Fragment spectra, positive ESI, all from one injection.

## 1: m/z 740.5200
57.0340 (12)(C3H5O+)  57.0704 (10)(C4H9+)  59.0497 (100)(C3H7O+)  69.0701 (6)(C5H9+)  71.0859 (8)(C5H11+)  81.0701 (19)(C6H9+)  84.9164 (4)  85.1017 (5)(C6H13+)  87.0444 (9)(C4H7O2+)  89.0600 (11)  95.0857 (6)(C7H11+)  97.0657 (5)(C6H9O+)  105.0700 (8)(C8H9+)  109.1017 (5)(C8H13+)  111.0441 (10)(C6H7O2+)  115.0752 (10)(C6H11O2+)  117.0910 (22)(C6H13O2+)  175.1327 (5)(C9H19O3+)  227.2001 (6)(C14H27O2+)  313.2733 (31)(C19H37O3+)  472.9429 (6)  548.6257 (5)
Call: Tentative composition C41H75NO8P+. A better scan would help confirm this. Confidence 0.61. Retention time: 562 s.

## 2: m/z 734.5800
57.0340 (9)(C3H5O+)  59.0497 (100)(C3H7O+)  60.0450 (40)(C2H6NO+)  81.0701 (6)(C6H9+)  87.0444 (9)(C4H7O2+)  89.0599 (9)  99.0803 (7)(C6H11O+)  117.0913 (11)(C6H13O2+)  133.0862 (12)  264.2692 (21)(C18H34N+)  282.2789 (37)(C18H36NO+)  300.2876 (7)  333.3254 (7)  378.3009 (6)(C23H40NO3+)  554.5150 (28)(C34H68NO4+)  681.1819 (7)
Call: Tentative composition C40H80NO10+. A better scan would help confirm this. Confidence 0.69. Retention time: 555 s.

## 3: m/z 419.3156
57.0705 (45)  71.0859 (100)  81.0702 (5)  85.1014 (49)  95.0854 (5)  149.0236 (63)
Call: Formula candidates: C26H43O4+ 0.86. If right, neutral C26H42O4, [M+H]+. Assuming C26H43O4+: peaks explained: 149.0236 C8H5O3+, 95.0854 C7H11+, 85.1014 C6H13+, 81.0702 C6H9+, 71.0859 C5H11+, 57.0705 C4H9+. Retention time: 561 s.

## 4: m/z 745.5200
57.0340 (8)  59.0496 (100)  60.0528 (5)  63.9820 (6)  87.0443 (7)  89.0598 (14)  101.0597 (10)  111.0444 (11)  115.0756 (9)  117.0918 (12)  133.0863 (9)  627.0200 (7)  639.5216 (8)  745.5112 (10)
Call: Fragments with one fitting formula: 133.0863 C6H13O3+, 115.0756 C6H11O2+, 111.0444 C6H7O2+, 101.0597 C5H9O2+, 89.0598 C4H9O2+, 87.0443 C4H7O2+, 59.0496 C3H7O+, 57.0340 C3H5O+. Formula candidates: C51H69O4+ 0.21. Retention time: 559 s.

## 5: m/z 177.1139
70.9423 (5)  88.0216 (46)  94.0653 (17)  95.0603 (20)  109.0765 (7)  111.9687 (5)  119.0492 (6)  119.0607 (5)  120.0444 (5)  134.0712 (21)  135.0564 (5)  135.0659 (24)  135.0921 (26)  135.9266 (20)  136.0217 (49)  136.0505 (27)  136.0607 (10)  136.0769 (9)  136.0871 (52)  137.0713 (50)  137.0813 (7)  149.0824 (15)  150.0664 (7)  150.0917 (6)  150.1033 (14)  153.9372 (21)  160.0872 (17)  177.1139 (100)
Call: Tentative composition C9H13N4+. A better scan would help confirm this. Retention time: 556 s.

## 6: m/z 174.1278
59.0497 (2)  88.0214 (1)  92.9001 (1)  106.0650 (1)(C7H8N+ (C5H8 lost))  116.9713 (1)  118.0653 (5)(C8H8N+ (C4H8 lost))  130.0323 (1)  132.0809 (21)(C9H10N+ (C3H6 lost))  133.0759 (4)  133.0850 (1)  133.9299 (5)  134.0711 (6)  134.0808 (1)  144.0811 (2)(C10H10N+ (C2H6 lost))  145.0885 (4)(C10H11N+•)  148.0865 (1)  151.9399 (9)  158.0719 (2)  158.0951 (1)  159.1049 (5)(C11H13N+•)  174.1278 (100)(precursor)
Call: [M+H]+ of C12H15N; best candidate, uncertain: 2,2,4-Trimethyl-1,2-dihydroquinoline, CC1=CC(C)(C)Nc2ccccc21. Confidence 0.62. Retention time: 567 s.
Possible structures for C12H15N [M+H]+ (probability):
- 0.62 2,2,4-Trimethyl-1,2-dihydroquinoline, CC1=CC(C)(C)Nc2ccccc21
- 0.38 other

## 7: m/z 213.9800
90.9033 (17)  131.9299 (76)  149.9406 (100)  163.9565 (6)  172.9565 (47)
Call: Reads as inorganic or metal-containing ion. Confidence 0.80. Retention time: 557 s.

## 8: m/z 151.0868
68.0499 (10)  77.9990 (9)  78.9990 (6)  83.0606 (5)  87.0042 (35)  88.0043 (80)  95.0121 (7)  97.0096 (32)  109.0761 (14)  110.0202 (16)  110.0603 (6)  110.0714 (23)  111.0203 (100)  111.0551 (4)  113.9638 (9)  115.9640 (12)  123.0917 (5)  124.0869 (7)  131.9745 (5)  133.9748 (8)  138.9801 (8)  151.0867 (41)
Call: Tentative composition C8H11N2O+. Some main peaks are unassigned, so the spectrum may be mixed. Retention time: 564 s.

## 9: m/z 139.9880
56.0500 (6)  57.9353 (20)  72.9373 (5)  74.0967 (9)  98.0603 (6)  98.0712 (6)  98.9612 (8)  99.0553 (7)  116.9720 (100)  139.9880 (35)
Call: Probably not a sample metabolite as such: nickel adduct ion, NiC4H6N2+. Confidence 0.60. Retention time: 564 s.

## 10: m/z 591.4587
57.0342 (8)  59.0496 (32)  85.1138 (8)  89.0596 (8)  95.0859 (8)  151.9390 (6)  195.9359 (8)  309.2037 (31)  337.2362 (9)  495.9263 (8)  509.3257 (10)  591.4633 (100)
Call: Fragments with one fitting formula: 95.0859 C7H11+, 89.0596 C4H9O2+, 59.0496 C3H7O+. Possible markers: 89.0596 (polyethylene glycol unit). Retention time: 565 s.

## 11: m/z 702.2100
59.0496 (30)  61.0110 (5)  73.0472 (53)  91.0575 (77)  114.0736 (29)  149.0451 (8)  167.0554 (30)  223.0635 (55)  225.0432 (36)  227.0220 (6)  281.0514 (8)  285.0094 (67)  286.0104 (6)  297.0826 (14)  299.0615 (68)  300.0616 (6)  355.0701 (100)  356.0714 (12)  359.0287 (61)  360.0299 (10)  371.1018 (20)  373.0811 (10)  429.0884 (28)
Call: Reads as siloxane background ion. Confidence 0.95. Retention time: 559 s.

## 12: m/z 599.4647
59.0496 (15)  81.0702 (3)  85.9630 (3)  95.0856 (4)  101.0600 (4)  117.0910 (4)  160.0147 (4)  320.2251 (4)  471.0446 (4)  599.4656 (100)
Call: Fragments with one fitting formula: 117.0910 C6H13O2+, 101.0600 C5H9O2+, 95.0856 C7H11+, 81.0702 C6H9+, 59.0496 C3H7O+. Retention time: 556 s.

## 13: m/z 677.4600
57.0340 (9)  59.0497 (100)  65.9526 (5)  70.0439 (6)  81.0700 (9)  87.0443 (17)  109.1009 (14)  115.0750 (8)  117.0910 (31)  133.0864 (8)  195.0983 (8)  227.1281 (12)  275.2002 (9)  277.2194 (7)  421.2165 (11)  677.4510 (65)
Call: Fragments with one fitting formula: 133.0864 C6H13O3+, 117.0910 C6H13O2+, 115.0750 C6H11O2+, 109.1009 C8H13+, 87.0443 C4H7O2+, 81.0700 C6H9+, 59.0497 C3H7O+, 57.0340 C3H5O+. Retention time: 555 s.

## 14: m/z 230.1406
112.8615 (3)  118.9491 (2)  119.9573 (3)  147.0907 (3)  148.0868 (25)(C8H10N3+ (C4H6N2 lost))  157.1975 (2)  163.8302 (2)  169.9639 (3)  172.0877 (4)(C10H10N3+ (C2H6N2 lost))  188.1185 (3)(C11H14N3+ (CH2N2 lost))  189.0777 (3)  189.1139 (8)(C10H13N4+ (C2H3N lost))  210.8095 (2)  211.1267 (15)  230.1411 (100)(precursor)
Call: Composition C12H16N5+; not identified further. A better scan would help confirm this. Confidence 0.92. Retention time: 555 s.

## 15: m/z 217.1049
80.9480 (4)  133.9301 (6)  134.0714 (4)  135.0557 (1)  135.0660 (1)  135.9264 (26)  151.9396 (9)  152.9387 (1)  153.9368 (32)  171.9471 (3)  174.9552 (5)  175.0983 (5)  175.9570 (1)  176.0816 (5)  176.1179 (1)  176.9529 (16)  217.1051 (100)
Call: Reads as inorganic or metal-containing ion. A better scan would help confirm this. Confidence 0.78. Retention time: 562 s.

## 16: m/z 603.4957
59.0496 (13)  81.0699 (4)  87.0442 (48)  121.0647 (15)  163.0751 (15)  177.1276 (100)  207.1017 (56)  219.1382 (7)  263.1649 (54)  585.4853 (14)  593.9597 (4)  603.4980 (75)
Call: Losses from the precursor: H2O to 585.4853. Fragments with one fitting formula: 121.0647 C8H9O+, 87.0442 C4H7O2+, 59.0496 C3H7O+. Formula candidates: C33H67N2O7+ 0.29; C36H68NaO5+ 0.29. Retention time: 560 s.

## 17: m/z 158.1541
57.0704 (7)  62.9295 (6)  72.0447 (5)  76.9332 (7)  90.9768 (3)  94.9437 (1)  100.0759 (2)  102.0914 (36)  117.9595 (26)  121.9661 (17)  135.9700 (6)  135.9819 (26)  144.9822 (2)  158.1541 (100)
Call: Ion C9H20NO+, likely [M+H]+ of C9H19NO; structure open. Retention time: 561 s.

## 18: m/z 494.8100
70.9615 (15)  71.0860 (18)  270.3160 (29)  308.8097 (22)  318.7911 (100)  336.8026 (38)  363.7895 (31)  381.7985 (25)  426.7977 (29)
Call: Reads as inorganic or metal-containing ion. Confidence 0.65. Retention time: 559 s.

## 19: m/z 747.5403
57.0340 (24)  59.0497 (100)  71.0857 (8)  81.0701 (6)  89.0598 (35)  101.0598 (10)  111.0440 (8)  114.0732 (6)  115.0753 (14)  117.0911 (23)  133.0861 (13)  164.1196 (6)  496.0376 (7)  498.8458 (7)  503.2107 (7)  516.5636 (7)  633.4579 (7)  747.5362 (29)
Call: Formula candidates: C44H75O9+ 0.86. If right, neutral C44H74O9, [M+H]+. Assuming C44H75O9+: fragments: 117.0911 C6H13O2+, 115.0753 C6H11O2+, 111.0440 C6H7O2+, 101.0598 C5H9O2+, 81.0701 C6H9+, 71.0857 C5H11+, 59.0497 C3H7O+, 57.0340 C3H5O+. Retention time: 557 s.

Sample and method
Source: Mus musculus
Acquired on: Q Exactive
Study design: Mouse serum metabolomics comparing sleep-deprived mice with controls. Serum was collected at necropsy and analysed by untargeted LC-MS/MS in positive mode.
Sample: material: serum; extract: methanol-water (4:1); strain: C57BL/6N; health: healthy; treatment: control (no sleep deprivation); method: C18 reverse phase, positive mode, Q Exactive
Data set: ONR Primary - plasma
Keywords: sleep, GNPS, plasma, metabolomics
MassIVE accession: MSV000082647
